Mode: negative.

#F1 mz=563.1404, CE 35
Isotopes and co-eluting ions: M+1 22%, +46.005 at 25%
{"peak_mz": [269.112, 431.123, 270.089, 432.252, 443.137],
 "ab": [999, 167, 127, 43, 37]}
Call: Tentative composition C26H27O14-. Another ion of the same compound would help confirm this. Some main peaks are unassigned, so the spectrum may be mixed. Retention time: 46.8 min.

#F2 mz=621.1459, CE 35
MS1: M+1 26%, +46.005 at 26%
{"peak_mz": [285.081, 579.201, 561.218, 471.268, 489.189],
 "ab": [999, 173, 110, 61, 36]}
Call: Tentative composition C28H29O16-. This scan alone may not settle the call. Retention time: 46.8 min.

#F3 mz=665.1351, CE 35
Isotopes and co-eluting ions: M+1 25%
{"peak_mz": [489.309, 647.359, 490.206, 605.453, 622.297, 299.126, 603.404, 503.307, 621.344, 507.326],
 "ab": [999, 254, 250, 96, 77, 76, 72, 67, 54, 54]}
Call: Tentative composition C29H29O18-. This scan alone may not settle the call. Some main peaks are unassigned, so the spectrum may be mixed. Retention time: 46.8 min.

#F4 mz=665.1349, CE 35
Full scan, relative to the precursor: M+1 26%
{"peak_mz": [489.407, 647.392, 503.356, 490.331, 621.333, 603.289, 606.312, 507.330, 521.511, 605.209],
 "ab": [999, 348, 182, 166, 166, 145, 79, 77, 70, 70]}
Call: Tentative composition C29H29O18-. This scan alone may not settle the call. Some main peaks are unassigned, so the spectrum may be mixed. Retention time: 46.8 min.

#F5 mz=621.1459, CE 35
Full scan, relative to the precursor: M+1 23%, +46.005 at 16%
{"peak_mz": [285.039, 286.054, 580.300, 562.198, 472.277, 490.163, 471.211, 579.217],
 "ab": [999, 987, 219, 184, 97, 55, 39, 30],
 "label": ["C15H9O6-", "", "", "", "", "", "", ""]}
Call: Tentative composition C28H29O16-. This scan alone may not settle the call. Estimated probability 0.88. Retention time: 46.8 min.

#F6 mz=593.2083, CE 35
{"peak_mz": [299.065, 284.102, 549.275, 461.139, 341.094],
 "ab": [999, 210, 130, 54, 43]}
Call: Candidate ion formulas, none certain: C33H32F3N2O3S- (87% of fragment height). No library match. The spectrum may be mixed. Retention time: 46.9 min.

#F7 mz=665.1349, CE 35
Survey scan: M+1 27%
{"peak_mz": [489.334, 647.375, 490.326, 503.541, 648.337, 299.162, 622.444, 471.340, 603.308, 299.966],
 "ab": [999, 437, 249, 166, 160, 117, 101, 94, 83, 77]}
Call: Tentative composition C29H29O18-. This scan alone may not settle the call. Some main peaks are unassigned, so the spectrum may be mixed. Retention time: 46.9 min.

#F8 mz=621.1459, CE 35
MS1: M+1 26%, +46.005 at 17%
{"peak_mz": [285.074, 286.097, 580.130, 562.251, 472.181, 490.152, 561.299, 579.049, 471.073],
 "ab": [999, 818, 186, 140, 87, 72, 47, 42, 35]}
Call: Tentative composition C28H29O16-. This scan alone may not settle the call. Some main peaks are unassigned, so the spectrum may be mixed. Retention time: 46.9 min.

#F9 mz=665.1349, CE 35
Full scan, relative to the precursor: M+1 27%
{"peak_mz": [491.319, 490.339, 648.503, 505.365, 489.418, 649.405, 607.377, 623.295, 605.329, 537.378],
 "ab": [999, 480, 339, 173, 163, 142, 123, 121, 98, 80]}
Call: Tentative composition C29H29O18-. This scan alone may not settle the call. Some main peaks are unassigned, so the spectrum may be mixed. Retention time: 46.9 min.

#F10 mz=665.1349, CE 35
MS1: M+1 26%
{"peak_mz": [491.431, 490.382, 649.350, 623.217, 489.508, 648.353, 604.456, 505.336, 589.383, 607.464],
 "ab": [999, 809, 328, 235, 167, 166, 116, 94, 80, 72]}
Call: Tentative composition C29H29O18-. This scan alone may not settle the call. Some main peaks are unassigned, so the spectrum may be mixed. Retention time: 46.9 min.

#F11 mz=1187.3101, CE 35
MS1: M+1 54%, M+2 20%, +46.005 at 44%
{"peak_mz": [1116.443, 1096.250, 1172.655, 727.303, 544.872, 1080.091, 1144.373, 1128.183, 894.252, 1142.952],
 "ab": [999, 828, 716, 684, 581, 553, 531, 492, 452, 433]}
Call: Tentative composition C54H59O30-. This scan alone may not settle the call. Some main peaks are unassigned, so the spectrum may be mixed. Retention time: 47.0 min.

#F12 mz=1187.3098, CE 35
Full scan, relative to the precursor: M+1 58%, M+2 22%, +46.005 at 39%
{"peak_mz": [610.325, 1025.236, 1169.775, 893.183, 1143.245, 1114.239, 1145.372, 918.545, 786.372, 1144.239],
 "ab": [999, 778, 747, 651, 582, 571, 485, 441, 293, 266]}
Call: Tentative composition C54H59O30-. Some main peaks are unassigned, so the spectrum may be mixed. Retention time: 47.0 min.

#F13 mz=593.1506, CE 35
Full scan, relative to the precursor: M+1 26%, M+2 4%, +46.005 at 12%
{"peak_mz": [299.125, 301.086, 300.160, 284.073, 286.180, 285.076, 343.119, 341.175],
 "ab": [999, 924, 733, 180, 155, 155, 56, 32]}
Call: Tentative composition C27H29O15-. This scan alone may not settle the call. Retention time: 47.0 min.

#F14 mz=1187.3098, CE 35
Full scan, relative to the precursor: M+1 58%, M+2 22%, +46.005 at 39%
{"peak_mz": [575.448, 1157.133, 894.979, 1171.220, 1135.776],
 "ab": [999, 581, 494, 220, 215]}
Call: Tentative composition C54H59O30-. Some main peaks are unassigned, so the spectrum may be mixed. Retention time: 47.0 min.

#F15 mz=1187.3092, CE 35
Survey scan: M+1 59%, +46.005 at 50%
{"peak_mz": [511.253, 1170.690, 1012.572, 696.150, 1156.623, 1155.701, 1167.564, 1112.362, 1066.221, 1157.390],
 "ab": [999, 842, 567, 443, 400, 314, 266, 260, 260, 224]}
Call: Tentative composition C54H59O30-. Some main peaks are unassigned, so the spectrum may be mixed. Retention time: 47.0 min.

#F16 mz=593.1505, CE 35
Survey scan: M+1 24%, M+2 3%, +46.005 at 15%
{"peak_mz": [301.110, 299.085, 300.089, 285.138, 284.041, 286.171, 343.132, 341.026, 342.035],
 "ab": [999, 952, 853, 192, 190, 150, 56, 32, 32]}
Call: The ion is C27H29O15-. This scan alone may not settle the call. Retention time: 47.0 min.

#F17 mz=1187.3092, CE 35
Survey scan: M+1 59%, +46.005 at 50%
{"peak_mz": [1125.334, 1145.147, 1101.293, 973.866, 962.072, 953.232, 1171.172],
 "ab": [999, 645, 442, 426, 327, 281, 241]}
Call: Tentative composition C54H59O30-. This scan alone may not settle the call. Some main peaks are unassigned, so the spectrum may be mixed. Retention time: 47.0 min.

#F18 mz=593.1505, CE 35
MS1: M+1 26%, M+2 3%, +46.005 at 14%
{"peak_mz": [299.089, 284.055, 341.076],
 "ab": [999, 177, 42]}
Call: The ion is C27H29O15-. This scan alone may not settle the call. Retention time: 47.1 min.

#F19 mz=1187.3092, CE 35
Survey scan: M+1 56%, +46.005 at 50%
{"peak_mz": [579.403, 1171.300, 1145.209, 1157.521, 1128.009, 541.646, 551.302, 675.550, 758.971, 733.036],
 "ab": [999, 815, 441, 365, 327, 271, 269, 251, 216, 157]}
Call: Tentative composition C54H59O30-. Some main peaks are unassigned, so the spectrum may be mixed. Retention time: 47.1 min.

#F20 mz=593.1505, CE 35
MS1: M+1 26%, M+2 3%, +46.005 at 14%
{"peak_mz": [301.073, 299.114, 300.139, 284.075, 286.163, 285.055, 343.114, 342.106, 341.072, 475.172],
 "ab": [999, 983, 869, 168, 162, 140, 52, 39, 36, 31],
 "label": ["C16H13O6-", "C14H19O7-", "", "", "", "", "", "", "", ""]}
Call: Tentative composition C27H29O15-. Estimated probability 0.65. Retention time: 47.1 min.

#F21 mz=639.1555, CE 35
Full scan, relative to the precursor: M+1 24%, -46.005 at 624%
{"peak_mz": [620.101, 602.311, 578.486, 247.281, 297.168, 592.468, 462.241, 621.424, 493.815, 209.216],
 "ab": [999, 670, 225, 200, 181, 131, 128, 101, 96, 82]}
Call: Tentative composition C28H31O17-. This scan alone may not settle the call. Some main peaks are unassigned, so the spectrum may be mixed. Retention time: 47.1 min.

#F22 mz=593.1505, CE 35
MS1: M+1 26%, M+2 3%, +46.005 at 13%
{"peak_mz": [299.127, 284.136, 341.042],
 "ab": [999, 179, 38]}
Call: Tentative composition C27H29O15-. This scan alone may not settle the call. Retention time: 47.1 min.

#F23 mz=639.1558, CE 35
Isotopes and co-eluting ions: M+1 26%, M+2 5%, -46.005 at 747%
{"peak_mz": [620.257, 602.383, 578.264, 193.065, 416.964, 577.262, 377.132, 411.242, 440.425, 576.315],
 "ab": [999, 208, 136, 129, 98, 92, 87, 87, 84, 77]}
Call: Tentative composition C28H31O17-. Some main peaks are unassigned, so the spectrum may be mixed. Retention time: 47.1 min.

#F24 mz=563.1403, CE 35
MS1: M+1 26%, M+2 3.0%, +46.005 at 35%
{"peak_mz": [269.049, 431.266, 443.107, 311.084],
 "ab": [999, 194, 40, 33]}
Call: Tentative composition C26H27O14-. This scan alone may not settle the call. Retention time: 47.1 min.

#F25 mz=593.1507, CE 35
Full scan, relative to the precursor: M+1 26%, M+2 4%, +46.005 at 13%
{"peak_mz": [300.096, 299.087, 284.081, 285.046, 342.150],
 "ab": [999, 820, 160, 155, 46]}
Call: The ion is C27H29O15-. This scan alone may not settle the call. Retention time: 47.2 min.

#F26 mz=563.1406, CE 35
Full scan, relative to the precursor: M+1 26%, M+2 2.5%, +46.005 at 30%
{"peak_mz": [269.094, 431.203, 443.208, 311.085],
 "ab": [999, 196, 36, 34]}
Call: The ion is C26H27O14-. This scan alone may not settle the call. Some main peaks are unassigned, so the spectrum may be mixed. Retention time: 47.2 min.

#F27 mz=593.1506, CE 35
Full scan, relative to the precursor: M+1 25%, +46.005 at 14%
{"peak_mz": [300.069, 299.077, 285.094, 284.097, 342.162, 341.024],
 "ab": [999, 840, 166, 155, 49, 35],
 "label": ["", "C13H15O8-", "", "", "", ""]}
Call: Tentative composition C27H29O15-. This scan alone may not settle the call. Estimated probability 0.83. Retention time: 47.2 min.

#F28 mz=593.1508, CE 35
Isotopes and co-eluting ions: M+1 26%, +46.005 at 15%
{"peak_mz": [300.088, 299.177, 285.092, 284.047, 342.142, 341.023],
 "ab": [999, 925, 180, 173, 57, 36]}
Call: Tentative composition C27H29O15-. This scan alone may not settle the call. Retention time: 47.2 min.

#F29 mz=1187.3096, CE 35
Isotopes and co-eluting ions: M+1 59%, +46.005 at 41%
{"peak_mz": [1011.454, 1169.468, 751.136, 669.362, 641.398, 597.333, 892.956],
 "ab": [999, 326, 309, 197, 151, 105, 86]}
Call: Tentative composition C54H59O30-. Some main peaks are unassigned, so the spectrum may be mixed. Retention time: 47.2 min.

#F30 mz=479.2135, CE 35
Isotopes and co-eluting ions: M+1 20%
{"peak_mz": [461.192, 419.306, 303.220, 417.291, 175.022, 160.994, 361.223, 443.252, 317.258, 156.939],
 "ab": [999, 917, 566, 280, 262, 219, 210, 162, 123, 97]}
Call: Tentative composition C21H35O12-. Some main peaks are unassigned, so the spectrum may be mixed. Retention time: 47.2 min.

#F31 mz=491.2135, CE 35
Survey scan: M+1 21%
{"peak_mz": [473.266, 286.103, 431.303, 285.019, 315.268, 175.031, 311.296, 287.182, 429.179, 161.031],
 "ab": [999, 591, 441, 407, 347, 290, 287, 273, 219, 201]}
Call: Tentative composition C22H35O12-. This scan alone may not settle the call. Some main peaks are unassigned, so the spectrum may be mixed. Retention time: 47.3 min.

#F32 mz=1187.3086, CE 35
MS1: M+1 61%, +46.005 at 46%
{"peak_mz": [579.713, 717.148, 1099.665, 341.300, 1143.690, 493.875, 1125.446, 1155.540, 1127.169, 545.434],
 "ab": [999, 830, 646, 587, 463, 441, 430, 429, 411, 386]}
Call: Tentative composition C54H59O30-. Some main peaks are unassigned, so the spectrum may be mixed. Retention time: 47.3 min.

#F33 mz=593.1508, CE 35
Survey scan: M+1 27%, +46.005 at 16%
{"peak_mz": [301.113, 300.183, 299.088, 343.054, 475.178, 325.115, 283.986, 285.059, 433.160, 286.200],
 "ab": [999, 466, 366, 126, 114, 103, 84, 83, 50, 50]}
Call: Tentative composition C27H29O15-. Retention time: 47.3 min.

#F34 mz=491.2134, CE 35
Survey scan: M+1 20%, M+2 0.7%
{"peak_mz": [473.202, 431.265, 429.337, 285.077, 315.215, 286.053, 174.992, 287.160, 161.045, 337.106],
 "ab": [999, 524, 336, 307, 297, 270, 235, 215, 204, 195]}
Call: Tentative composition C22H35O12-. This scan alone may not settle the call. Some main peaks are unassigned, so the spectrum may be mixed. Retention time: 47.3 min.

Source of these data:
Listed for the study as a whole: Petroselinum crispum, blank sample
Mass spectrometer: LTQ-FT (Thermo Fisher Scientific)
This injection: cultivar: Paramount; treatment: greenhouse grown, 15N labeled; organism: Petroselinum crispum; tissue: shoot
Study: LC-MS analysis of parsley
